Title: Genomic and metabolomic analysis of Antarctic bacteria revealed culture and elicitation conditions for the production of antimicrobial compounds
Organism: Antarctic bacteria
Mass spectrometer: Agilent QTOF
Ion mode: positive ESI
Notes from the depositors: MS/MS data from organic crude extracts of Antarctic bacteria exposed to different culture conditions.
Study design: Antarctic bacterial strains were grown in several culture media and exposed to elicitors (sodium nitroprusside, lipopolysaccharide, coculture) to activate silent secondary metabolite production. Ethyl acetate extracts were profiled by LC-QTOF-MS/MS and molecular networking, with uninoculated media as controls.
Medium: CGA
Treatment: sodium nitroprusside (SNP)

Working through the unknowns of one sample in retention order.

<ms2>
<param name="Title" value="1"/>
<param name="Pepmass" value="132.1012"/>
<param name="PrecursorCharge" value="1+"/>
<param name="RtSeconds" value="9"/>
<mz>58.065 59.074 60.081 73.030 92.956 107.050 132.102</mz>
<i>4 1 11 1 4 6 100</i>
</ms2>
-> The ion is C6H14NO2+. This scan alone may not settle the call. Estimated probability 0.98.
Peak formulas, by exact mass: 58.065 = C3H8N+; 60.081 = C3H10N+; 73.030 = C3H5O2+; 132.102 = C6H14NO2+ precursor
Chance of each structure: Beta-alanine betaine, C[N+](C)(C)CCC(=O)[O-] as [M+H]+ 30%; (2-hydroxy-3-oxopropyl)-trimethylazanium, C[N+](C)(C)CC(O)C=O as [M]+ 3%; something else 67%

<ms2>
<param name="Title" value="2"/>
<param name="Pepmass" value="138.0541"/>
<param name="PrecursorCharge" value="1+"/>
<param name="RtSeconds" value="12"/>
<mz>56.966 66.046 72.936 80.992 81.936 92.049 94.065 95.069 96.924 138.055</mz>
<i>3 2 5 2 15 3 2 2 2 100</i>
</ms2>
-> The ion is C7H8NO2+. This scan alone may not settle the call.

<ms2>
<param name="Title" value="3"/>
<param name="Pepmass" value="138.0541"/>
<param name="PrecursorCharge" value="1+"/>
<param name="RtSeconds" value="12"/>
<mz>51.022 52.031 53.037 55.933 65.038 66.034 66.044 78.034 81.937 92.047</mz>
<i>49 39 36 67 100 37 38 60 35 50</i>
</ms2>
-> The ion is C7H8NO2+. This scan alone may not settle the call.

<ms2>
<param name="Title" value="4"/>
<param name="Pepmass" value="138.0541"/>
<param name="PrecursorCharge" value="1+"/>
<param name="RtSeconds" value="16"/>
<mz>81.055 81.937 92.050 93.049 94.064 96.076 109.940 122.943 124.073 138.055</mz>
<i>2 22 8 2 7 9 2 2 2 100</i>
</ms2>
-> The ion is C7H8NO2+. This scan alone may not settle the call.

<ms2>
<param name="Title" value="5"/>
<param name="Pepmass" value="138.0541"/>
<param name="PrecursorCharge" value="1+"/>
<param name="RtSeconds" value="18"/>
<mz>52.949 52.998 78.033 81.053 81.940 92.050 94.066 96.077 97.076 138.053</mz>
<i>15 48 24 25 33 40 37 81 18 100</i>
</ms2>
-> The ion is C7H8NO2+. This scan alone may not settle the call. Some main peaks are unassigned, so the spectrum may be mixed.

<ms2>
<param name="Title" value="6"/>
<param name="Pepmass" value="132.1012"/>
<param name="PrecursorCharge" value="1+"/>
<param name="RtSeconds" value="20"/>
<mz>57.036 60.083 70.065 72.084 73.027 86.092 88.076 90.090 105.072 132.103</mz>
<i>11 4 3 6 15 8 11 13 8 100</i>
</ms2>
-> Neutral losses: C2H2O to 90.090, C3H9N to 73.027. Small ions: 90.090 C4H12NO+, 88.076 C4H10NO+, 73.027 C3H5O2+, 70.065 C4H8N+. Commonly read as 70.065 (proline immonium), though other structures fit.

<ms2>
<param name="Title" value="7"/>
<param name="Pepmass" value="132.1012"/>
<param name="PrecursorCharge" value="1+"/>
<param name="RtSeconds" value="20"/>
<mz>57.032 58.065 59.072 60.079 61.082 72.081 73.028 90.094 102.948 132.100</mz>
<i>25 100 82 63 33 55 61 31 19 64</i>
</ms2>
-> Neutral losses: C3H9N to 73.028, C2H4O2 to 72.081. Candidate ion formulas, none certain: C6H14NO2+ 0.56. Under C6H14NO2+: peaks explained: 73.028 C3H5O2+, 72.081 C4H10N+, 60.079 C3H10N+, 58.065 C3H8N+, 57.032 C3H5O+. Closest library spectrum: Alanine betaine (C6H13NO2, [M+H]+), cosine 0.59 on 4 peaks; too weak to name it.

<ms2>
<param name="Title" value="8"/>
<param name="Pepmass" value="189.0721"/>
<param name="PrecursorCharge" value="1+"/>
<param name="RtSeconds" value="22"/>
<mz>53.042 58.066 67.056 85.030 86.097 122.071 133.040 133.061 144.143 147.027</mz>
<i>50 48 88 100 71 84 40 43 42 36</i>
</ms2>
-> Unknown.

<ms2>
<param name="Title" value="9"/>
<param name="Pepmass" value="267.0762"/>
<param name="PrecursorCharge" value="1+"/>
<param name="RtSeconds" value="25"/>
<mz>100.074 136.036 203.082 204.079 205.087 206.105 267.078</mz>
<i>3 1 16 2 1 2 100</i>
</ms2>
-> Best ion formula, uncertain: C10H16N2NaO3S+. This scan alone may not settle the call.

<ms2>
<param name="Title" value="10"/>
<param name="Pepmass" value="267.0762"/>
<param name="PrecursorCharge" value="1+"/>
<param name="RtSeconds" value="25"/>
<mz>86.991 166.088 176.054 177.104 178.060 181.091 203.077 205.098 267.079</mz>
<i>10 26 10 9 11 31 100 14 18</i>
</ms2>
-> Best ion formula, uncertain: C10H16N2NaO3S+. This scan alone may not settle the call. Estimated probability 0.69.
Peak formulas, by exact mass: 86.991 = C3H3OS+; 176.054 = C10H10NS+; 203.077 = C9H12N2NaO2+; 267.079 = C10H16N2NaO3S+ precursor
Chance of each structure for C10H16N2O3S [M+Na]+: Cyclo(L-Pro-OMet), C[S+]([O-])CCC1NC(=O)C2CCCN2C1=O 26%; something else 74%

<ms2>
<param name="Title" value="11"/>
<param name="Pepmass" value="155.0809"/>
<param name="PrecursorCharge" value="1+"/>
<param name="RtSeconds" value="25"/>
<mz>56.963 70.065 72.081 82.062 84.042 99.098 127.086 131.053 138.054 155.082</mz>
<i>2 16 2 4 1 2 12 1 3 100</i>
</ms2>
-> [M+H]+ of C7H10N2O2; probably Cyclo-prolylglycine, O=C1NCC(=O)N2CCCC12 or a near isomer. Class: Carboxylic acids and derivatives. Estimated probability 0.86.
Peak formulas, by exact mass: 70.065 = C4H8N+; 72.081 = C4H10N+; 127.086 = C6H11N2O+; 138.054 = C7H8NO2+; 155.082 = C7H11N2O2+ precursor
Chance of each structure for C7H10N2O2 [M+H]+: Cyclo-prolylglycine, O=C1NCC(=O)N2CCCC12 86%; something else 14%

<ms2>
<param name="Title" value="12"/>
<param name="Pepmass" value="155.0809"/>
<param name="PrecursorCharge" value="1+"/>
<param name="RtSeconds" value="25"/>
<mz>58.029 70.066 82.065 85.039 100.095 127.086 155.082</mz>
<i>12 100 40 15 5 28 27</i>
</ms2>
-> [M+H]+ of C7H10N2O2; probably Cyclo-prolylglycine, O=C1NCC(=O)N2CCCC12 or a near isomer. Class: Carboxylic acids and derivatives. Estimated probability 0.87.
Peak formulas, by exact mass: 58.029 = C2H4NO+; 70.066 = C4H8N+; 82.065 = C5H8N+; 85.039 = C3H5N2O+; 127.086 = C6H11N2O+; 155.082 = C7H11N2O2+ precursor
Chance of each structure for C7H10N2O2 [M+H]+: Cyclo-prolylglycine, O=C1NCC(=O)N2CCCC12 87%; something else 13%

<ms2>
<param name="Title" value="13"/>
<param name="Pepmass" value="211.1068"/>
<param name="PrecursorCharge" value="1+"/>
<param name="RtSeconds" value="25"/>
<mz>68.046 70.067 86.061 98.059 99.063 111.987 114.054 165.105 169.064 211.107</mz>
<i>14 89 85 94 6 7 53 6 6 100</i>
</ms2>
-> Likely formula C10H14N2O3 ([M+H]+, ion C10H15N2O3+). Class: Carboxylic acids and derivatives. This scan alone may not settle the call. Estimated probability 0.83.
Peak formulas, by exact mass: 86.061 = C4H8NO+; 98.059 = C5H8NO+; 114.054 = C5H8NO2+; 211.107 = C10H15N2O3+ precursor
Chance of each structure for C10H14N2O3 [M+H]+: Cyclic-Pro-hyp, O=C1C2CC(O)CN2C(=O)C2CCCN12 48%; C=CCC1C(=O)N2CCCC2C(=O)N1O 6%; something else 46%

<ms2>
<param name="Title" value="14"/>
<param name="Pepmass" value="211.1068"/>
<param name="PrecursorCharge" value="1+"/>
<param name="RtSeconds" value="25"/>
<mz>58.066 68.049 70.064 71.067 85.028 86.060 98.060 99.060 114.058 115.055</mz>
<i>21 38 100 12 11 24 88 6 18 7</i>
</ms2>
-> [M+H]+ of C10H14N2O3; a weak lead is Cyclic-Pro-hyp, O=C1C2CC(O)CN2C(=O)C2CCCN12 or something close to it. Class: Carboxylic acids and derivatives. Estimated probability 0.57.
Peak formulas, by exact mass: 58.066 = C3H8N+; 68.049 = C4H6N+; 70.064 = C4H8N+; 85.028 = C4H5O2+; 86.060 = C4H8NO+; 98.060 = C5H8NO+; 115.055 = C9H7+
Chance of each structure for C10H14N2O3 [M+H]+: Cyclic-Pro-hyp, O=C1C2CC(O)CN2C(=O)C2CCCN12 57%; something else 43%

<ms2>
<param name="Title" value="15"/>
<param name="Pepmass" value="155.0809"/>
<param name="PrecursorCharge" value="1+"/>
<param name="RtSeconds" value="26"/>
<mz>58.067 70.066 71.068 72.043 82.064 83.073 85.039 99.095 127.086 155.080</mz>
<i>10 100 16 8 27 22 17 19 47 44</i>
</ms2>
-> [M+H]+ of C7H10N2O2; probably Cyclo-prolylglycine, O=C1NCC(=O)N2CCCC12 or a near isomer. Class: Carboxylic acids and derivatives. Estimated probability 0.87.
Peak formulas, by exact mass: 70.066 = C4H8N+; 72.043 = C3H6NO+; 82.064 = C5H8N+; 85.039 = C3H5N2O+; 127.086 = C6H11N2O+; 155.080 = C7H11N2O2+ precursor
Chance of each structure for C7H10N2O2 [M+H]+: Cyclo-prolylglycine, O=C1NCC(=O)N2CCCC12 87%; something else 13%

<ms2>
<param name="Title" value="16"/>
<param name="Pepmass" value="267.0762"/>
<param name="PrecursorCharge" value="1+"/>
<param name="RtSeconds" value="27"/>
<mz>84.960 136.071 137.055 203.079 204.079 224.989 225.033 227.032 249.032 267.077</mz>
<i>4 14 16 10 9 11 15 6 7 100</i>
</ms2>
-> Best ion formula, uncertain: C10H16N2NaO3S+. This scan alone may not settle the call.

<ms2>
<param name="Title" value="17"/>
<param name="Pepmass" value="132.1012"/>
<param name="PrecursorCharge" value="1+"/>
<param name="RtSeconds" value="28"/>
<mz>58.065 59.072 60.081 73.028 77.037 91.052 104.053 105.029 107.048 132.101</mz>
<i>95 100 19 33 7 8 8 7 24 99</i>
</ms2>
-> Likely formula C6H13NO2 ([M+H]+, ion C6H14NO2+). Estimated probability 0.89.
Peak formulas, by exact mass: 58.065 = C3H8N+; 60.081 = C3H10N+; 73.028 = C3H5O2+; 132.101 = C6H14NO2+ precursor
Chance of each structure for C6H13NO2 [M+H]+: Beta-alanine betaine, C[N+](C)(C)CCC(=O)[O-] 55%; something else 45%

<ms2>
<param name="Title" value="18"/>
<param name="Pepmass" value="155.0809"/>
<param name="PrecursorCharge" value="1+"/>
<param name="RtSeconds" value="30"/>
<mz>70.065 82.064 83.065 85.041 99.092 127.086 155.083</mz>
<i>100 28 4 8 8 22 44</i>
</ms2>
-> [M+H]+ of C7H10N2O2; probably Cyclo-prolylglycine, O=C1NCC(=O)N2CCCC12 or a near isomer. Class: Carboxylic acids and derivatives. Estimated probability 0.89.
Peak formulas, by exact mass: 70.065 = C4H8N+; 82.064 = C5H8N+; 85.041 = C3H5N2O+; 99.092 = C5H11N2+; 127.086 = C6H11N2O+; 155.083 = C7H11N2O2+ precursor
Chance of each structure for C7H10N2O2 [M+H]+: Cyclo-prolylglycine, O=C1NCC(=O)N2CCCC12 89%; something else 11%

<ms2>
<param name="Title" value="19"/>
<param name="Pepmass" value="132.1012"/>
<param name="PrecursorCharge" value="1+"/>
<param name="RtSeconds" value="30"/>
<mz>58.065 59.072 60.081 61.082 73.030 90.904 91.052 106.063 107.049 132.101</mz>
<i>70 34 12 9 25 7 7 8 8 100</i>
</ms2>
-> The ion is C6H14NO2+. This scan alone may not settle the call. Estimated probability 0.98.
Peak formulas, by exact mass: 58.065 = C3H8N+; 60.081 = C3H10N+; 73.030 = C3H5O2+; 132.101 = C6H14NO2+ precursor
Chance of each structure: (2-hydroxy-3-oxopropyl)-trimethylazanium, C[N+](C)(C)CC(O)C=O as [M]+ 17%; Beta-alanine betaine, C[N+](C)(C)CCC(=O)[O-] as [M+H]+ 13%; something else 70%

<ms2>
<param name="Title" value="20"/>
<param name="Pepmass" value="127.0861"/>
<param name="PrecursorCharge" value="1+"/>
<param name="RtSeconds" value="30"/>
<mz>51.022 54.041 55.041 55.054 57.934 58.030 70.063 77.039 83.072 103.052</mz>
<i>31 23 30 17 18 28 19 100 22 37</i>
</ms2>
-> The ion is C6H11N2O+. Possibly formed in the source.

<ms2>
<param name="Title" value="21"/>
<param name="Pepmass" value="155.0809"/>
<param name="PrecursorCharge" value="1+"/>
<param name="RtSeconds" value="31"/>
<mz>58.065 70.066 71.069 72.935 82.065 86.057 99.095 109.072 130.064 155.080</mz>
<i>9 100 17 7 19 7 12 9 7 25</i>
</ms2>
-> Likely formula C7H10N2O2 ([M+H]+, ion C7H11N2O2+). Class: Carboxylic acids and derivatives. This scan alone may not settle the call. Estimated probability 0.93.
Peak formulas, by exact mass: 58.065 = C3H8N+; 70.066 = C4H8N+; 82.065 = C5H8N+; 155.080 = C7H11N2O2+ precursor
Chance of each structure for C7H10N2O2 [M+H]+: Cyclo-prolylglycine, O=C1NCC(=O)N2CCCC12 35%; 3-prop-2-enylpiperazine-2,5-dione, C=CCC1NC(=O)CNC1=O 13%; 3-propan-2-ylidenepiperazine-2,5-dione, CC(C)=C1NC(=O)CNC1=O 6%; 6,7,8,8a-tetrahydro-4H-pyrrolo[1,2-a]pyrazine-1,3-dione, O=C1CN2CCCC2C(=O)N1 3%; something else 43%

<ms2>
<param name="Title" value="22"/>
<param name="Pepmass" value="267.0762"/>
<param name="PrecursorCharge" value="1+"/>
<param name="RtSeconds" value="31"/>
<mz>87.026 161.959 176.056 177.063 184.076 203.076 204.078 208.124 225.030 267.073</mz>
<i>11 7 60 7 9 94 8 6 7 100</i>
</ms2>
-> Candidate ion formulas, none certain: C12H15N2O3S+ 0.09.

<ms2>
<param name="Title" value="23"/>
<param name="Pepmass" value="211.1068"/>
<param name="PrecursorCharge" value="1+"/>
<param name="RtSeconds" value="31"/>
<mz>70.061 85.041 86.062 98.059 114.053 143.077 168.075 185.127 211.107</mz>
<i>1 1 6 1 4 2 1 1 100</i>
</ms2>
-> The ion is C10H15N2O3+. This scan alone may not settle the call.

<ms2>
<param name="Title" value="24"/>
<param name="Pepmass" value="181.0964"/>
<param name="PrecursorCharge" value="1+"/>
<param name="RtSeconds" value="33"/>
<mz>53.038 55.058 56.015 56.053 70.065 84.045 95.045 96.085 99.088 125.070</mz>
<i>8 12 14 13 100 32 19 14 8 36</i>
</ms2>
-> Best ion formula, uncertain: C9H13N2O2+. Estimated probability 0.66.
Peak formulas, by exact mass: 53.038 = C4H5+; 56.015 = C2H2NO+; 70.065 = C4H8N+; 84.045 = C4H6NO+; 125.070 = C6H9N2O+

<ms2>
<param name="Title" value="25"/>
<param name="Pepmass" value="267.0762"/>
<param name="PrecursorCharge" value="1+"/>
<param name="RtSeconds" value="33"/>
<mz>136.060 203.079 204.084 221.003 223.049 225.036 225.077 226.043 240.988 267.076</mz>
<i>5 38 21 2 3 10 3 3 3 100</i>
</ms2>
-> Best ion formula, uncertain: C10H16N2NaO3S+. Estimated probability 0.70.
Peak formulas, by exact mass: 203.079 = C9H12N2NaO2+; 223.049 = C8H12N2NaO2S+; 267.076 = C10H16N2NaO3S+ precursor
Chance of each structure for C10H16N2O3S [M+Na]+: Cyclo(L-Pro-OMet), C[S+]([O-])CCC1NC(=O)C2CCCN2C1=O 41%; something else 59%

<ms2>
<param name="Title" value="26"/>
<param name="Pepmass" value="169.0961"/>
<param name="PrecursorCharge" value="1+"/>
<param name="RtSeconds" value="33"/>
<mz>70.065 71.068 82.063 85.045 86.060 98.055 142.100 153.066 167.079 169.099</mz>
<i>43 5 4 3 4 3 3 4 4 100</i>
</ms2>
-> Small ions: 86.060 C4H8NO+, 70.065 C4H8N+. Commonly read as 70.065 (proline immonium), though other structures fit. Candidate ion formulas, none certain: C8H13N2O2+ 0.25.

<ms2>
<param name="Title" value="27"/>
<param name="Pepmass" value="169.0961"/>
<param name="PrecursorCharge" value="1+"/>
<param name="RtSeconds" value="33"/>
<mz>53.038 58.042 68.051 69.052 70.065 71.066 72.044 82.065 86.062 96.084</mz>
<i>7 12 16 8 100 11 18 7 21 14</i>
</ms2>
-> Tentatively Cyclo(-Ala-Pro), CC1N=C(O)C2CCCN2C1=O (C8H12N2O2, [M+H]+). Estimated probability 0.70.
Peak formulas, by exact mass: 53.038 = C4H5+; 68.051 = C4H6N+; 70.065 = C4H8N+; 72.044 = C3H6NO+; 82.065 = C5H8N+
Chance of each structure for C8H12N2O2 [M+H]+: Cyclo(-Ala-Pro), CC1N=C(O)C2CCCN2C1=O 70%; something else 30%

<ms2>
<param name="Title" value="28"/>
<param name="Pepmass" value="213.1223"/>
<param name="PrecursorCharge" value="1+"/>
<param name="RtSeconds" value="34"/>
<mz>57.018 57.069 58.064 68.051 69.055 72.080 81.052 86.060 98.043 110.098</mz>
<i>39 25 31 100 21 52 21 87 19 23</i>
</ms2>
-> Likely formula C10H16N2O3 ([M+H]+, ion C10H17N2O3+). Estimated probability 0.80.
Peak formulas, by exact mass: 57.069 = C4H9+; 58.064 = C3H8N+; 72.080 = C4H10N+; 86.060 = C4H8NO+

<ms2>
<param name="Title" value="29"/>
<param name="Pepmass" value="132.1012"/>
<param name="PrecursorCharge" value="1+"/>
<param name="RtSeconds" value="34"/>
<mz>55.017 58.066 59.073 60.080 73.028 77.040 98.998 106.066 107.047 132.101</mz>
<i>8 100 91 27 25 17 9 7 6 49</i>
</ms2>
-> Likely formula C6H13NO2 ([M+H]+, ion C6H14NO2+). Estimated probability 0.89.
Peak formulas, by exact mass: 55.017 = C3H3O+; 58.066 = C3H8N+; 60.080 = C3H10N+; 73.028 = C3H5O2+; 132.101 = C6H14NO2+ precursor
Chance of each structure for C6H13NO2 [M+H]+: Beta-alanine betaine, C[N+](C)(C)CCC(=O)[O-] 55%; something else 45%

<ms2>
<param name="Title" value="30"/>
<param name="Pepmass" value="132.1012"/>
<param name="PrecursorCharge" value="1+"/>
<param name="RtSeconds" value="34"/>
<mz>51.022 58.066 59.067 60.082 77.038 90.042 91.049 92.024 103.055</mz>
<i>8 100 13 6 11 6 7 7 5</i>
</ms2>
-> The ion is C6H14NO2+. This scan alone may not settle the call. Estimated probability 0.98.
Peak formulas, by exact mass: 51.022 = C4H3+; 58.066 = C3H8N+; 60.082 = C3H10N+
Chance of each structure: Alanine betaine, CC(C(=O)[O-])[N+](C)(C)C as [M+H]+ 30%; (2-methoxy-2-oxoethyl)-trimethylazanium, COC(=O)C[N+](C)(C)C as [M]+ 6%; Beta-alanine betaine, C[N+](C)(C)CCC(=O)[O-] as [M+H]+ 4%; (3-hydroxy-2-oxopropyl)-trimethylazanium, C[N+](C)(C)CC(=O)CO as [M]+ 3%; something else 57%

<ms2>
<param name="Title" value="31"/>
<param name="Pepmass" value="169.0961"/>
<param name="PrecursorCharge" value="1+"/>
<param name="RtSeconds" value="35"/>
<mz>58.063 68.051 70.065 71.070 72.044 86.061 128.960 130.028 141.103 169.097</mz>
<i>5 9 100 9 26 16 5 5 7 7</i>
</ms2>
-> [M+H]+ of C8H12N2O2, probably Cyclo(-Ala-Pro), CC1N=C(O)C2CCCN2C1=O. Estimated probability 0.70.
Peak formulas, by exact mass: 58.063 = C3H8N+; 68.051 = C4H6N+; 70.065 = C4H8N+ pyrrolinium (proline/pyrrolidine immonium); 72.044 = C3H6NO+; 86.061 = C4H8NO+; 141.103 = C7H13N2O+; 169.097 = C8H13N2O2+ precursor
Chance of each structure for C8H12N2O2 [M+H]+: Cyclo(-Ala-Pro), CC1N=C(O)C2CCCN2C1=O 70%; something else 30%

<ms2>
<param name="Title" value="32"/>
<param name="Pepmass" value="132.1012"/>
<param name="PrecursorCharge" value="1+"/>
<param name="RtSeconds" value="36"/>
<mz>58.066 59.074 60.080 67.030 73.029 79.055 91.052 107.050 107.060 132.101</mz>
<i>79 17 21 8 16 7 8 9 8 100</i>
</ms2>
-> The ion is C6H14NO2+. This scan alone may not settle the call. Estimated probability 0.97.
Peak formulas, by exact mass: 58.066 = C3H8N+; 60.080 = C3H10N+; 73.029 = C3H5O2+; 79.055 = C6H7+; 132.101 = C6H14NO2+ precursor
Chance of each structure: (2-hydroxy-3-oxopropyl)-trimethylazanium, C[N+](C)(C)CC(O)C=O as [M]+ 16%; Beta-alanine betaine, C[N+](C)(C)CCC(=O)[O-] as [M+H]+ 7%; something else 77%

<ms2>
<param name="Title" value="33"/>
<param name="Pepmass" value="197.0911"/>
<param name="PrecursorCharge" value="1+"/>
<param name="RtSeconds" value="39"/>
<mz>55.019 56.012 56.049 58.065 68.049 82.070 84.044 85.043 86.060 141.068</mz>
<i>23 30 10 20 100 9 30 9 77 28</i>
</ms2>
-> Likely formula C9H12N2O3 ([M+H]+, ion C9H13N2O3+). Estimated probability 0.89.
Peak formulas, by exact mass: 55.019 = C3H3O+; 56.012 = C2H2NO+; 56.049 = C3H6N+; 58.065 = C3H8N+; 68.049 = C4H6N+; 84.044 = C4H6NO+; 86.060 = C4H8NO+
Chance of each structure for C9H12N2O3 [M+H]+: C=CCN1C(=O)N2CCCC2(O)C1=O 4%; C=CCN1C(=O)C2CC(O)CN2C1=O (in silico) 3%; C=CC1NC(=O)C2CC(O)CN2C1=O (in silico) 3%; O=C1C2CC(O)CN2C(=O)N1C1CC1 (in silico) 3%; something else 87%

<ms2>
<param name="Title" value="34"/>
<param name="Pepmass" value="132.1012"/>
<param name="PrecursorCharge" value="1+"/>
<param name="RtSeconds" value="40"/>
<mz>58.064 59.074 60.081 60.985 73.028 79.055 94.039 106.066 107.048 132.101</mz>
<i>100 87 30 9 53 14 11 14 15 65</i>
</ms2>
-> Likely formula C6H13NO2 ([M+H]+, ion C6H14NO2+). Estimated probability 0.88.
Peak formulas, by exact mass: 58.064 = C3H8N+; 60.081 = C3H10N+; 73.028 = C3H5O2+; 79.055 = C6H7+; 132.101 = C6H14NO2+ precursor
Chance of each structure for C6H13NO2 [M+H]+: Beta-alanine betaine, C[N+](C)(C)CCC(=O)[O-] 55%; something else 45%
